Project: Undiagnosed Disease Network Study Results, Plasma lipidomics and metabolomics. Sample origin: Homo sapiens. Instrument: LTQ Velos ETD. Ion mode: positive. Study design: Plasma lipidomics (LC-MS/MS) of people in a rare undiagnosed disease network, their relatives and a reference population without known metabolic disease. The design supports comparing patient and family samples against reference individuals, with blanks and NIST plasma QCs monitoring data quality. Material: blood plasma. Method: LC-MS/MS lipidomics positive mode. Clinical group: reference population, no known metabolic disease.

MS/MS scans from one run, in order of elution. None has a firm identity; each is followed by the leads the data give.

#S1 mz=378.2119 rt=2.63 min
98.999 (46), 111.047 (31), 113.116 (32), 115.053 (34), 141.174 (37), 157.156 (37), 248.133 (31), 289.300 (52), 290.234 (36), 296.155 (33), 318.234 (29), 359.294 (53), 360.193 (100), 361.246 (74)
No formula scored well. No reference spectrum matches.

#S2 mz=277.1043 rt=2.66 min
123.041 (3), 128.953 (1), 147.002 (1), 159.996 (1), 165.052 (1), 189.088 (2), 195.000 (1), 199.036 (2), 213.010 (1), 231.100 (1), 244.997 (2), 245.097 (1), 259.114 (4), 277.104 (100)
Ion formula probably C10H22KO6+. This ion alone may not settle the call.

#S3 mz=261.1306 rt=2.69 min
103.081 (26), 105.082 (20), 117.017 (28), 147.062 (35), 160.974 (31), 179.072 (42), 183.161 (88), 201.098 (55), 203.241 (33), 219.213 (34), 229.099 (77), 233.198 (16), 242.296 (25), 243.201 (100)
Ion formula C10H22NaO6+; adduct and structure open. This ion alone may not settle the call. Some main peaks are unassigned, so the spectrum may be mixed.

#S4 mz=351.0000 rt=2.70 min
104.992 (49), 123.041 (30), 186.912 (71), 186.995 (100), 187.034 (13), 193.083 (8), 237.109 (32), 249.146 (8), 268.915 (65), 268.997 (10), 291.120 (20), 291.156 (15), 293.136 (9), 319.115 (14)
Reads as salt cluster ion (C8H12O8Na5+). A better scan would help confirm this. Estimated probability 0.95.

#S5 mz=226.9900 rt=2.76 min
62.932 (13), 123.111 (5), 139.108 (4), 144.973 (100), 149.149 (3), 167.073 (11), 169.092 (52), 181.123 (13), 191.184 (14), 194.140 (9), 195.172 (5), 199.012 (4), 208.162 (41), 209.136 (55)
Likely inorganic or metal-containing ion. A better scan would help confirm this. Estimated probability 0.78.

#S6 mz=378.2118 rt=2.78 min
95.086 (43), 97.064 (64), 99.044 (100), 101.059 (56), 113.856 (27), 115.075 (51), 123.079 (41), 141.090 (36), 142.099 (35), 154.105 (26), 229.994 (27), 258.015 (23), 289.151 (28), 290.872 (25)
Low-mass fragments fit 115.075 C6H11O2+, 101.059 C5H9O2+, 95.086 C7H11+. No formula scored well. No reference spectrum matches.

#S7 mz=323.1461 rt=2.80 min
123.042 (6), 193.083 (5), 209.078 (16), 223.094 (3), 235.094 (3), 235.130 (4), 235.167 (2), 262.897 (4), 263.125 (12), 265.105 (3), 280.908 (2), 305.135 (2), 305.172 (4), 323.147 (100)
Ion C15H24NaO6+, likely [M+Na]+ of C15H24O6; structure open. Estimated probability 0.75.
Peak assignments: 323.147 = precursor | 305.135 = C15H22NaO5+ (H2O lost) | 265.105 = C12H18NaO5+ (C3H6O lost) | 263.125 = C13H20NaO4+ (C2H4O2 lost) | 235.167 = C13H24NaO2+ (C2O4 lost) | 235.130 = C12H20NaO3+ (C3H4O3 lost) | 235.094 = C11H16NaO4+ (C4H8O2 lost) | 223.094 = C10H16NaO4+ | 209.078 = C9H14NaO4+ | 193.083 = C9H14NaO3+ | 123.042 = C5H8NaO2+

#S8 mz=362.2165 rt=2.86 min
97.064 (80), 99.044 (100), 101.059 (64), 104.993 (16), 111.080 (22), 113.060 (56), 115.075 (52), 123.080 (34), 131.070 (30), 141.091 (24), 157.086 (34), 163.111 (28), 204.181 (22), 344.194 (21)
Ion C17H32NO7+, likely [M+NH4]+ of C17H28O7; structure open. Estimated probability 0.78.
Peak assignments: 163.111 = C11H15O+ | 157.086 = C8H13O3+ | 141.091 = C8H13O2+ | 131.070 = C6H11O3+ | 123.080 = C8H11O+ | 115.075 = C6H11O2+ | 113.060 = C6H9O2+ | 111.080 = C7H11O+ | 101.059 = C5H9O2+ | 99.044 = C5H7O2+ | 97.064 = C6H9O+
